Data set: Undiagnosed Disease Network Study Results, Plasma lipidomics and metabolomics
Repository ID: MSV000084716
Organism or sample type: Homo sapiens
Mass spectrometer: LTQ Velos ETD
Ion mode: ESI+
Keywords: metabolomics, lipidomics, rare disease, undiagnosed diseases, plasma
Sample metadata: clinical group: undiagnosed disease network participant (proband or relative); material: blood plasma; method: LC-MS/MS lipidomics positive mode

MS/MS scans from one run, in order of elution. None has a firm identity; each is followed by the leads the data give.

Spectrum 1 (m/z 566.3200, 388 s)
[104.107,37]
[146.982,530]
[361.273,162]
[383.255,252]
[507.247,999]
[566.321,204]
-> Likely the lipid LPC 20:4 (C28H50NO7P, [M+Na]+).
Annotated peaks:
- 566.321 C28H50NNaO7P+ precursor
- 507.247 C25H41NaO7P+ (C3H9N lost)
- 361.273 C23H37O3+
- 146.982 C2H5NaO4P+

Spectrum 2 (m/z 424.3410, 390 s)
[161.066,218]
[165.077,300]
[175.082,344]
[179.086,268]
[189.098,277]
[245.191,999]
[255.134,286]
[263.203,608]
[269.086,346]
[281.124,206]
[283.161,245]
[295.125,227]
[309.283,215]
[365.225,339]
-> Best ion formula, uncertain: C25H46NO4+. Some main peaks are unassigned, so the spectrum may be mixed.

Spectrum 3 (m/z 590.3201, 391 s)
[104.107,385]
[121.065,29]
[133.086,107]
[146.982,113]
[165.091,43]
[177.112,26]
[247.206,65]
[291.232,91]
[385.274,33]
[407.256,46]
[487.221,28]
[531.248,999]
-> Tentatively the lipid LPC 22:6 (C30H50NO7P, [M+Na]+).
Annotated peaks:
- 531.248 C27H41NaO7P+ (C3H9N lost)
- 291.232 C19H31O2+
- 247.206 C17H27O+
- 165.091 C10H13O2+
- 146.982 C2H5NaO4P+
- 104.107 C5H14NO+

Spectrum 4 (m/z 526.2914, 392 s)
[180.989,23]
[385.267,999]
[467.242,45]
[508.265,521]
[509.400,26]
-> The ion is C27H45NO7P+. This scan alone may not settle the call.

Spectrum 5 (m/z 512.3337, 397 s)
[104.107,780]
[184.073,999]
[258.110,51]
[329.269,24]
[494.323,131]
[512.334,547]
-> Tentatively the lipid LPC 16:0;O (C24H50NO8P, [M+H]+).
Annotated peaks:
- 512.334 C24H51NO8P+ precursor
- 494.323 C24H49NO7P+ (H2O lost)
- 258.110 C8H21NO6P+
- 184.073 C5H15NO4P+
- 104.107 C5H14NO+

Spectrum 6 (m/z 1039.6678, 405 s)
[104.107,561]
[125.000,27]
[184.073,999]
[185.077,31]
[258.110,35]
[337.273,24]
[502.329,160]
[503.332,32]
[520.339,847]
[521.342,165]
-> Best ion formula, uncertain: C52H101N2O14P2+.
Annotated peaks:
- 184.073 C5H15NO4P+
- 104.107 C5H14NO+

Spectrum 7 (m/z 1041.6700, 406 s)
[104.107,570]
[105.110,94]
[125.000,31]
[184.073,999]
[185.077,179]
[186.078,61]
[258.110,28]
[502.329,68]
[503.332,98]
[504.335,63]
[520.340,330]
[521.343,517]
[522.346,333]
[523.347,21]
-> Best ion formula, uncertain: C52H101N2O14P2+. The selected precursor is its M+2 isotope peak.

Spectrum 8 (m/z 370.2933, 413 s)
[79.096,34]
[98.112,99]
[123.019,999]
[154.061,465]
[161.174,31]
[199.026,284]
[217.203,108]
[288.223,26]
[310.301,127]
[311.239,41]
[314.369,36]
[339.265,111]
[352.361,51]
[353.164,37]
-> The ion is C21H40NO4+. This scan alone may not settle the call.

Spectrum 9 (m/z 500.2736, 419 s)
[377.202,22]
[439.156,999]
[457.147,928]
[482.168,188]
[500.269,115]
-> The ion is C23H44NNaO7P+. This scan alone may not settle the call. Some main peaks are unassigned, so the spectrum may be mixed.

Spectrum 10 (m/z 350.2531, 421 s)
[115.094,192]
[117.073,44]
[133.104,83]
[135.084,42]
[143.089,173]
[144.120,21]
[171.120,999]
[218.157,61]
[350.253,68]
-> Tentative formulas, best first: C18H40NOS2+ 0.12. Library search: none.

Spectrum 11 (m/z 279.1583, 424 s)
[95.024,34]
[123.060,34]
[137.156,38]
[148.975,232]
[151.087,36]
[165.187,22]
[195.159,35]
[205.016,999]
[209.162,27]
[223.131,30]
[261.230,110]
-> The ion is C16H23O4+. This scan alone may not settle the call. Some main peaks are unassigned, so the spectrum may be mixed.

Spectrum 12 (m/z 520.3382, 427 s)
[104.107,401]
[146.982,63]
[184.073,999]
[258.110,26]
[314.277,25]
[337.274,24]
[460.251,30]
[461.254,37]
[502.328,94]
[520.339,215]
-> C26H51NO7P+; most likely C26H50NO7P as [M+H]+. No structure assigned.
Annotated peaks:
- 520.339 C26H51NO7P+ precursor
- 502.328 C26H49NO6P+ (H2O lost)
- 184.073 C5H15NO4P+
- 104.107 C5H14NO+

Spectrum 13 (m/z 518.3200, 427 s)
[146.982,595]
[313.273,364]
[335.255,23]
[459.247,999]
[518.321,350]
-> Tentatively the lipid LPC 16:0 (C24H50NO7P, [M+Na]+).
Annotated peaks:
- 518.321 C24H50NNaO7P+ precursor
- 459.247 C21H41NaO7P+ (C3H9N lost)
- 313.273 C19H37O3+
- 146.982 C2H5NaO4P+

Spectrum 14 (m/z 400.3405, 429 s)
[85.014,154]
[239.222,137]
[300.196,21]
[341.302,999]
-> Best ion formula, uncertain: C23H46NO4+.

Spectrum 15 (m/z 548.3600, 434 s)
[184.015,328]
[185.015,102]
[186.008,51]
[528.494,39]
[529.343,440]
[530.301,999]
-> The ion is C28H53NO7P+. The selected precursor is its M+2 isotope peak.

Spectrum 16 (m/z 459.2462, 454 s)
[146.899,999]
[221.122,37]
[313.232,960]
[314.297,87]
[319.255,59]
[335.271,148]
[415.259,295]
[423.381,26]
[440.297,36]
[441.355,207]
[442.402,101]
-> Best ion formula, uncertain: C21H41NaO7P+. This scan alone may not settle the call.

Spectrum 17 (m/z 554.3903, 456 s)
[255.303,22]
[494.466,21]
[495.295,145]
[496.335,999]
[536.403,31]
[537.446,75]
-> Best ion formula, uncertain: C26H57N3O7P+. This scan alone may not settle the call. Some main peaks are unassigned, so the spectrum may be mixed.

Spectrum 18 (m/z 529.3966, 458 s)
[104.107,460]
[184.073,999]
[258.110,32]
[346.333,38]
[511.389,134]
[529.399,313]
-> Losses from the precursor: H2O to 511.389. Tentative formulas, best first: C25H58N2O7P+ 0.51. Assuming C25H58N2O7P+: main product ions: 511.389 C25H56N2O6P+, 184.073 C5H15NO4P+, 104.107 C5H14NO+. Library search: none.

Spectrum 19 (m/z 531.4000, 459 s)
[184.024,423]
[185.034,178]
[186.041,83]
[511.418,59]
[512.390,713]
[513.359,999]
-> Best ion formula, uncertain: C33H55O5+. This scan alone may not settle the call. Some main peaks are unassigned, so the spectrum may be mixed.

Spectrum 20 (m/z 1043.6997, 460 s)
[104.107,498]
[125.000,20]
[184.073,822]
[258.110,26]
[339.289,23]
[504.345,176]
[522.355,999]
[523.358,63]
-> The ion is C52H105N2O14P2+. Class: Glycerophospholipids.
Annotated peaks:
- 184.073 C5H15NO4P+
- 104.107 C5H14NO+

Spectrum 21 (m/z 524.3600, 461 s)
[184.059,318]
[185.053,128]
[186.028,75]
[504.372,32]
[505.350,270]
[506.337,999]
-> The ion is C26H53NO7P+. The selected precursor is its M+2 isotope peak.

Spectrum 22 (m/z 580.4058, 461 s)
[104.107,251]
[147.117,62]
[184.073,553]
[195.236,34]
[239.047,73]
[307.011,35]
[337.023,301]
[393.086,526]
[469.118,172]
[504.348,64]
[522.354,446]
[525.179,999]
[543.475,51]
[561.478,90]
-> Best ion formula, uncertain: C28H59N3O7P+. This scan alone may not settle the call. Some main peaks are unassigned, so the spectrum may be mixed.

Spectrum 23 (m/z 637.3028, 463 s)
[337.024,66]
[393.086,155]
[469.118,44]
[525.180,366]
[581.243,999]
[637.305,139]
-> Losses from the precursor: C4H8 to 581.243. Tentative formulas, best first: C27H50NaO15+ 0.54. Top candidate: [M+Na]+ of C27H50O15. Assuming C27H50NaO15+: peaks explained: 581.243 C23H42NaO15+, 525.180 C19H34NaO15+, 469.118 C15H26NaO15+, 393.086 C11H21O15+, 337.024 C7H13O15+. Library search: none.

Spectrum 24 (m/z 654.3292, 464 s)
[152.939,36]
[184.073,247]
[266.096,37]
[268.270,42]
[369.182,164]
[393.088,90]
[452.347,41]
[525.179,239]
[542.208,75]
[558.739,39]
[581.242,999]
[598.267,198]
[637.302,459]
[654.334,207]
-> Best ion formula, uncertain: C33H54NO8P2+.
Annotated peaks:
- 654.334 C33H54NO8P2+ precursor
- 637.302 C33H51O8P2+ (NH3 lost)
- 598.267 C29H46NO8P2+ (C4H8 lost)
- 581.242 C29H43O8P2+ (C4H11N lost)
- 542.208 C25H38NO8P2+
- 525.179 C25H35O8P2+
- 369.182 C19H30O5P+
- 184.073 C5H15NO4P+

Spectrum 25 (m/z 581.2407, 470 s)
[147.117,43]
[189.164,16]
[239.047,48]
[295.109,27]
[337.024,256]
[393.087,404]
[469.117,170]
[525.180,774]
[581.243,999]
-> Losses from the precursor: C4H8 to 525.180. By mass alone: 147.117 C11H15+. No formula scored well. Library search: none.

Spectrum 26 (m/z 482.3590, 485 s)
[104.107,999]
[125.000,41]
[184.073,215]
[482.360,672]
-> Likely the lipid LPC O-16:0 (C24H52NO6P, [M+H]+).
Annotated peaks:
- 482.360 C24H53NO6P+ precursor
- 184.073 C5H15NO4P+
- 125.000 C2H6O4P+
- 104.107 C5H14NO+

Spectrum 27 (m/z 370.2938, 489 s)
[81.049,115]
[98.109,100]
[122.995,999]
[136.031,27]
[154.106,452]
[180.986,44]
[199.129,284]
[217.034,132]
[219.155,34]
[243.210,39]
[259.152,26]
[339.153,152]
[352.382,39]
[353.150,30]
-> Best ion formula, uncertain: C21H40NO4+.

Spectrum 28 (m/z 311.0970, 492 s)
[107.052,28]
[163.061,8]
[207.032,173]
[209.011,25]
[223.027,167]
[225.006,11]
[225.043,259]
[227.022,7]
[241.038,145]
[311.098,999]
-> Reads as siloxane background ion.

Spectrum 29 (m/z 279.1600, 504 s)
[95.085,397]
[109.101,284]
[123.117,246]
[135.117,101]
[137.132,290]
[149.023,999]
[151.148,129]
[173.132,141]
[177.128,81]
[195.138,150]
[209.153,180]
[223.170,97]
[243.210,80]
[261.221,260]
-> C16H23O4+; most likely C16H22O4 as [M+H]+. No structure assigned. Class: Benzene and substituted derivatives.
Annotated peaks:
- 223.170 C14H23O2+ (C2O2 lost)
- 209.153 C13H21O2+ (C3H2O2 lost)
- 195.138 C12H19O2+ (C4H4O2 lost)
- 177.128 C12H17O+
- 173.132 C13H17+
- 151.148 C11H19+
- 149.023 C8H5O3+
- 137.132 C10H17+
- 135.117 C10H15+
- 123.117 C9H15+
- 109.101 C8H13+
- 95.085 C7H11+
Chance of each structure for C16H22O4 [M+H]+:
- Dibutyl phthalate, CCCCOC(=O)c1ccccc1C(=O)OCCCC: 0.30
- Diisobutyl phthalate, CC(C)COC(=O)c1ccccc1C(=O)OCC(C)C: 0.10
- MEHP, CCCCC(CC)COC(=O)c1ccccc1C(=O)O: 0.04
- not listed: 0.56
